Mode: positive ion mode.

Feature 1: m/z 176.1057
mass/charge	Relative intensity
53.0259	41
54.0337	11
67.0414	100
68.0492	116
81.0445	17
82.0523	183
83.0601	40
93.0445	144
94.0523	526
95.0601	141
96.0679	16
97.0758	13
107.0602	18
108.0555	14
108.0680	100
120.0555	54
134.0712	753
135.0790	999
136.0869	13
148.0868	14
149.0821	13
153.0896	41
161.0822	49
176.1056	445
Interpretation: By mass alone: 134.0712 C7H8N3+, 120.0555 C6H6N3+, 68.0492 C4H6N+. Retention 12.4 min.

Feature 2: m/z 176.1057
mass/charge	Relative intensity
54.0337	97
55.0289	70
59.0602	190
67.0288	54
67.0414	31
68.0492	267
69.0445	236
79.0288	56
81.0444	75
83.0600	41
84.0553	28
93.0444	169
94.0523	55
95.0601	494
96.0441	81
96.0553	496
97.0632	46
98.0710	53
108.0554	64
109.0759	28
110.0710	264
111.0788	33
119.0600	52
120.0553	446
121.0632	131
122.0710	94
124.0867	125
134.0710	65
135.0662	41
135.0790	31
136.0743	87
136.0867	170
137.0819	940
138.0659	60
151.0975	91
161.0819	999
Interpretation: By mass alone: 161.0819 C8H9N4+, 137.0819 C6H9N4+, 136.0867 C7H10N3+, 134.0710 C7H8N3+, 122.0710 C6H8N3+, 120.0553 C6H6N3+, 119.0600 C7H7N2+, 110.0710 C5H8N3+, 108.0554 C5H6N3+, 96.0441 C5H6NO+, 68.0492 C4H6N+, 54.0337 C3H4N+. Retention 12.4 min.

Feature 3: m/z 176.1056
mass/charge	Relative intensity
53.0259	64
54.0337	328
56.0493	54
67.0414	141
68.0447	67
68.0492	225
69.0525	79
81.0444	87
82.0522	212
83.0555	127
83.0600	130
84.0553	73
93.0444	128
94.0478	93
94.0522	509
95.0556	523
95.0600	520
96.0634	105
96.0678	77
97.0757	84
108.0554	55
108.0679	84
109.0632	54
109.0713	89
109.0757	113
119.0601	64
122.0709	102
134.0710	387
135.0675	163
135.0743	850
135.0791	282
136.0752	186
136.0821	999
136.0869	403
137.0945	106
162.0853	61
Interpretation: By mass alone: 136.0869 C7H10N3+, 134.0710 C7H8N3+, 122.0709 C6H8N3+, 119.0601 C7H7N2+, 109.0757 C6H9N2+, 108.0554 C5H6N3+, 68.0492 C4H6N+, 56.0493 C3H6N+, 54.0337 C3H4N+. Retention 12.4 min.

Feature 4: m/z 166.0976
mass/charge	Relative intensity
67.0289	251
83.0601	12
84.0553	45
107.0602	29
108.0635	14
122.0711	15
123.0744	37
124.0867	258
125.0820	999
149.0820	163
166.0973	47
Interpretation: Best ion formula, uncertain: C8H12N3O+. This spectrum alone may not be enough to confirm it. Some main peaks are unassigned, so the spectrum may be mixed. Retention 12.5 min.

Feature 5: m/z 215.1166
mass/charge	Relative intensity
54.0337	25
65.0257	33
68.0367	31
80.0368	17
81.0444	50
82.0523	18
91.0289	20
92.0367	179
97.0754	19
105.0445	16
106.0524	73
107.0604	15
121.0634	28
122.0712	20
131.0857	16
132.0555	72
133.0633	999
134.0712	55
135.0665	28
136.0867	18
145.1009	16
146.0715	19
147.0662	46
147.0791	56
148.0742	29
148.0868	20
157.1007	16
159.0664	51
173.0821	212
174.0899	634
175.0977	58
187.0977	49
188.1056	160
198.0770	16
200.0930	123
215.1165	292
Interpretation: Precursor loses HCN to 188.1056. By mass alone: 173.0821 C9H9N4+, 159.0664 C8H7N4+. Retention 12.5 min.

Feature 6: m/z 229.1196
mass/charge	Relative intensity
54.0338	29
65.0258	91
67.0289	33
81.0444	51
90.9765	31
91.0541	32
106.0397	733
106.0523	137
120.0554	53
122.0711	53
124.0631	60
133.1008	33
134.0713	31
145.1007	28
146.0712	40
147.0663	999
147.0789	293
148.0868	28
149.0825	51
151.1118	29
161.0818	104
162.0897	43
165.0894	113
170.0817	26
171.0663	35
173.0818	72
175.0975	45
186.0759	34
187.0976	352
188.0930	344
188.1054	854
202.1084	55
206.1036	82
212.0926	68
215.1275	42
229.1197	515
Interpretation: Best ion formula, uncertain: C11H13N6+. (p = 0.57). Retention 12.5 min.
Peaks:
- m/z 81.0444 C4H5N2+
- m/z 106.0397 C5H4N3+
- m/z 106.0523 C6H6N2+•
- m/z 120.0554 C6H6N3+
- m/z 122.0711 C6H8N3+
- m/z 147.0663 C7H7N4+ (loss of C4H6N2)
- m/z 147.0789 C8H9N3+•
- m/z 161.0818 C8H9N4+ (loss of C3H4N2)
- m/z 173.0818 C9H9N4+ (loss of C2H4N2)
- m/z 175.0975 C9H11N4+ (loss of C2H2N2)
- m/z 187.0976 C10H11N4+ (loss of CH2N2)
- m/z 188.0930 C9H10N5+ (loss of C2H3N)
- m/z 188.1054 C10H12N4+•
- m/z 202.1084 C10H12N5+ (loss of HCN)
- m/z 212.0926 C11H10N5+ (loss of NH3)
- m/z 229.1197 C11H13N6+ (precursor)

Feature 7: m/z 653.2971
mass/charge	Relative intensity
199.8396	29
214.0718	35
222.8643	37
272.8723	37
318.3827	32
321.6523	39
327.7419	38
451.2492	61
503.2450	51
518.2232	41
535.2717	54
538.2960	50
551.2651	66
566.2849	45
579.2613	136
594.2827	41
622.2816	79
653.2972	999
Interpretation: Best ion formula, uncertain: C37H41N4O7+. Retention 12.5 min.

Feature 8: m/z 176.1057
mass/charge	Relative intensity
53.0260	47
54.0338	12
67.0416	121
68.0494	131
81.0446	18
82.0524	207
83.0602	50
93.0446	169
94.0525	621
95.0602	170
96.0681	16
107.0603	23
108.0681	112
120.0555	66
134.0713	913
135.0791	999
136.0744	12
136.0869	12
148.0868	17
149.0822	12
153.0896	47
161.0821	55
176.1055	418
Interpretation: By mass alone: 161.0821 C8H9N4+, 134.0713 C7H8N3+, 120.0555 C6H6N3+, 68.0494 C4H6N+. Retention 12.5 min.

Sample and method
Mass spectrometer: Orbitrap Fusion Lumos
Method: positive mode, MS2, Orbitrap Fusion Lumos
Material: algal extract mixed with marine dissolved organic matter
Data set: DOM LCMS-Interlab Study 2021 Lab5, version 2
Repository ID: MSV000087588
